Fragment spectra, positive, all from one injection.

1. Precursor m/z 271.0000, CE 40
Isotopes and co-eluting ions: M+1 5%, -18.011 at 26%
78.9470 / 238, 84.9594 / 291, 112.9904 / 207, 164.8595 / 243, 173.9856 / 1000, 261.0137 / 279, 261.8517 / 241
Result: Likely inorganic or metal-containing ion. Retention time: 1.9 min.

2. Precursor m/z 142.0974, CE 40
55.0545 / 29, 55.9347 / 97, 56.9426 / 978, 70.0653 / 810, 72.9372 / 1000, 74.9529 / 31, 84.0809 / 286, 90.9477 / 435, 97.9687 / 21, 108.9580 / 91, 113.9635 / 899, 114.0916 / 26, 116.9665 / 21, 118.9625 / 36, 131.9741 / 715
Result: Ion C6H12N3O+, likely [M+H]+ of C6H11N3O; structure open. Much of the strong signal is not assigned to this ion. The spectrum may be mixed. Retention time: 1.9 min.

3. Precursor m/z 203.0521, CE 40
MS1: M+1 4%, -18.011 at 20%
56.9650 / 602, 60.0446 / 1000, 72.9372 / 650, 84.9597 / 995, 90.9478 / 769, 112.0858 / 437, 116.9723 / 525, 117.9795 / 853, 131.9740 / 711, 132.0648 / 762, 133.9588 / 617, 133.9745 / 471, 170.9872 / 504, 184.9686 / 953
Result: Likely inorganic or metal-containing ion. This scan alone may not settle the call. Retention time: 1.9 min.

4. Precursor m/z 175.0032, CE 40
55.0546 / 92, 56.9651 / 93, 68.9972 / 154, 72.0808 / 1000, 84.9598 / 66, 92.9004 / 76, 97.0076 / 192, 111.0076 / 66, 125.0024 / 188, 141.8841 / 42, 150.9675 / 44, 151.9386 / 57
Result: Not annotated. The spectrum may be mixed. Retention time: 1.9 min.

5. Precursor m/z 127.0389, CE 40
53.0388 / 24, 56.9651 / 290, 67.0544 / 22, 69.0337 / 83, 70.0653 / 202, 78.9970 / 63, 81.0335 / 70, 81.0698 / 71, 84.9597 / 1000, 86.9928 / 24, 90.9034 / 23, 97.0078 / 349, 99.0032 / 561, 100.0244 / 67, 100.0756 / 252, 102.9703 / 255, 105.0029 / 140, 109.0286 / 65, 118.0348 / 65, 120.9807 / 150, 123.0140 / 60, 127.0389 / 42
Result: Not annotated. The spectrum may be mixed. Retention time: 2.0 min.

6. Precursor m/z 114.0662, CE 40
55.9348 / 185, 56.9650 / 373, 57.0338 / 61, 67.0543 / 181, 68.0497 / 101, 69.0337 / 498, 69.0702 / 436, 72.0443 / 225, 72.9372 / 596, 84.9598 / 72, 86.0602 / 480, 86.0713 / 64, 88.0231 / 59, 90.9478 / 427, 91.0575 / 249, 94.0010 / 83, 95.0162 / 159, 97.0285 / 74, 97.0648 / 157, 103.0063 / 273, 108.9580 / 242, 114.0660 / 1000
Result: Ion C4H8N3O+, likely [M+H]+ of C4H7N3O; structure open. The spectrum may be mixed. Retention time: 2.0 min.

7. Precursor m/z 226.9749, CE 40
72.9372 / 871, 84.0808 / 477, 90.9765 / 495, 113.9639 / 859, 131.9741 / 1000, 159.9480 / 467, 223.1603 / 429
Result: Likely inorganic or metal-containing ion. Retention time: 2.0 min.

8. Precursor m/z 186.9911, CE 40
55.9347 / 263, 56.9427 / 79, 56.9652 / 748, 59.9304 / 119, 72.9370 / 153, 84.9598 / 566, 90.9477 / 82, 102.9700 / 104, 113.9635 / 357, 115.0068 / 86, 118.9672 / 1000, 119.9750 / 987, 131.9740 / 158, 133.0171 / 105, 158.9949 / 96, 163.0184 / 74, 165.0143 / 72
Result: Likely inorganic or metal-containing ion. The spectrum may be mixed. Retention time: 2.0 min.

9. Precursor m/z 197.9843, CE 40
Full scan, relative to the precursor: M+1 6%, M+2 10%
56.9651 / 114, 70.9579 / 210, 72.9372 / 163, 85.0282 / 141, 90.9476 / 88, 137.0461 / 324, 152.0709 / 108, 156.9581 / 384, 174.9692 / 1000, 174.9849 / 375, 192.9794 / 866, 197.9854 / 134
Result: Likely inorganic or metal-containing ion. Retention time: 2.0 min.

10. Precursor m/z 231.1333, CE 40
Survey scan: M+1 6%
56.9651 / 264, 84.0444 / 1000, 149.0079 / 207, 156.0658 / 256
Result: Ion formula probably C10H19N2O4+. Retention time: 2.1 min.
Peak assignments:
  156.0658 C7H10NO3+ loss of C3H9NO
  84.0444 C4H6NO+

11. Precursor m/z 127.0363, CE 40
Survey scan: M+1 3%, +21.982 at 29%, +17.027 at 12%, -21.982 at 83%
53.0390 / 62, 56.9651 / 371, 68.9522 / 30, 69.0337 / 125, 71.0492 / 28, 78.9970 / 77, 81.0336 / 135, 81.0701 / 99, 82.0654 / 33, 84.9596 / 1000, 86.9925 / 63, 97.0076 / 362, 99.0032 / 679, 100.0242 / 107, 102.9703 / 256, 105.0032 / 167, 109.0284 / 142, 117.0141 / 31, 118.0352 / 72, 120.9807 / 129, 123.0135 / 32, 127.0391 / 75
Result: Ion formula C4H8NaO3+; adduct and structure open. This ion alone may not settle the call. Much of the strong signal is not assigned to this ion. Retention time: 2.1 min.

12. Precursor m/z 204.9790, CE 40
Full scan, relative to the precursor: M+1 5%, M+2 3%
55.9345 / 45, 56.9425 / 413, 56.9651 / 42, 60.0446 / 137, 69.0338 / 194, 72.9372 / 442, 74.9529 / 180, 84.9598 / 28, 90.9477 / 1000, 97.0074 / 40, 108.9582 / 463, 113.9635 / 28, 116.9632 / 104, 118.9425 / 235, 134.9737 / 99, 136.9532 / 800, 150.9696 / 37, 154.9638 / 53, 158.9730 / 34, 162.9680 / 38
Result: Likely inorganic or metal-containing ion. Retention time: 2.1 min.

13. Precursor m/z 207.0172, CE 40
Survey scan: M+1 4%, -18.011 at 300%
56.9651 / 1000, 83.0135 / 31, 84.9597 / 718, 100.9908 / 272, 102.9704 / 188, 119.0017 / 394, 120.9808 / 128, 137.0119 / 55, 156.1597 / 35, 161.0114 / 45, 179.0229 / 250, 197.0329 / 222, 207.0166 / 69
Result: Likely calcium adduct ion: CaC5H11O6+. Retention time: 2.2 min.

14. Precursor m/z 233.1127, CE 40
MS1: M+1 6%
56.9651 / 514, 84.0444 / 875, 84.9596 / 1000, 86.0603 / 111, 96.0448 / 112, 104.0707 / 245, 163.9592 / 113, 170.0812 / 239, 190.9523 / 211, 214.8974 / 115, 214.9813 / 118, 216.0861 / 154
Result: Ion formula probably C9H17N2O5+. Much of the strong signal is not assigned to this ion. Retention time: 2.2 min.

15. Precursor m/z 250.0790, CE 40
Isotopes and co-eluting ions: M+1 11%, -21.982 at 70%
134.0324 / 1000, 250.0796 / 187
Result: [M+Na]+ of C9H13N3O4; a weak lead is Deoxycytidine, N=c1ccn(C2CC(O)C(CO)O2)c(O)n1 or something close to it. This ion alone may not settle the call. Retention time: 2.2 min.
Peak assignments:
  250.0796 C9H13N3NaO4+ (precursor)
  134.0324 C4H5N3NaO+

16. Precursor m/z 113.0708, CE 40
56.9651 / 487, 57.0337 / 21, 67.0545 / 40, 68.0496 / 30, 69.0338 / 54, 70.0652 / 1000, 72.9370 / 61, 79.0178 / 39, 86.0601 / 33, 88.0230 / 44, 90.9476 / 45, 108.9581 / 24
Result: Ion C5H9N2O+, likely [M+H]+ of C5H8N2O; structure open. The spectrum may be mixed. Retention time: 2.3 min.
Peak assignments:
  70.0652 C4H8N+ loss of HNCO
  69.0338 C4H5O+ loss of CH4N2

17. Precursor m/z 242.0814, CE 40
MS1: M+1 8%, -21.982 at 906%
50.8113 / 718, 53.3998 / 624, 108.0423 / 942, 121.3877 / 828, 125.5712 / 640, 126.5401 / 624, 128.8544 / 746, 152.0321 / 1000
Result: Ion formula C9H17NNaO3S+; adduct and structure open. This ion alone may not settle the call. Much of the strong signal is not assigned to this ion. Retention time: 2.4 min.

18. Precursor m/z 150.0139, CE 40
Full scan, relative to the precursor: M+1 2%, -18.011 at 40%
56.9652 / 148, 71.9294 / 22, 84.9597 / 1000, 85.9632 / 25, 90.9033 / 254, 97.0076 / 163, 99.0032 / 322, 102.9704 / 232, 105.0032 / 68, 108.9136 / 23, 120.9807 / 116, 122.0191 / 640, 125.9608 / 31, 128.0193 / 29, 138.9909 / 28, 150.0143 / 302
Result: Likely inorganic or metal-containing ion. Retention time: 2.4 min.

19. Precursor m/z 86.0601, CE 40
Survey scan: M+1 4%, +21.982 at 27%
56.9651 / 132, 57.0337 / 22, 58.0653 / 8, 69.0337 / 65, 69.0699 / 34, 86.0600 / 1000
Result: Ion formula C4H8NO+; adduct and structure open. May be an in-source fragment. Retention time: 2.4 min.

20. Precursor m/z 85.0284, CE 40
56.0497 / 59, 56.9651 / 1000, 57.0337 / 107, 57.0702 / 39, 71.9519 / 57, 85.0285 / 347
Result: Ion formula C4H5O2+; adduct and structure open. This scan alone may not settle the call. The spectrum may be mixed. Retention time: 2.6 min.

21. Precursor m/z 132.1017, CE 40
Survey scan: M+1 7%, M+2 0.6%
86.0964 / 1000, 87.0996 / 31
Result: [M+H]+ of C6H13NO2; a weak lead is Leucine, CC(C)CC(N)C(=O)O or something close to it. Likely class: Carboxylic acids and derivatives. Retention time: 2.6 min.
Peak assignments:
  86.0964 C5H12N+ loss of CH2O2
Chance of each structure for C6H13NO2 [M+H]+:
  Leucine, CC(C)CC(N)C(=O)O: 60%
  Isoleucine, CCC(C)C(N)C(=O)O: 9%
  something else: 31%

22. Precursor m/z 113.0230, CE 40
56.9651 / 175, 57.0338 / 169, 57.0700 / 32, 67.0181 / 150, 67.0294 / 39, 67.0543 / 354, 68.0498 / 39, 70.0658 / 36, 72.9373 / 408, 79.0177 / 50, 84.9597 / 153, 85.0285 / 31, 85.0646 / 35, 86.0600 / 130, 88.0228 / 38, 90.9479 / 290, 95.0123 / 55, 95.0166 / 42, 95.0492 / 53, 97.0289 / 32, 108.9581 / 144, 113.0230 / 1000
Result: Ion formula probably C5H5O3+. This spectrum alone may not be enough to confirm it. Much of the strong signal is not assigned to this ion. The spectrum may be mixed. Retention time: 2.6 min.

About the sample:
Organism: Canis lupus familiaris
MS platform: Thermo Q Exactive Orbitrap
Material: serum
Sample: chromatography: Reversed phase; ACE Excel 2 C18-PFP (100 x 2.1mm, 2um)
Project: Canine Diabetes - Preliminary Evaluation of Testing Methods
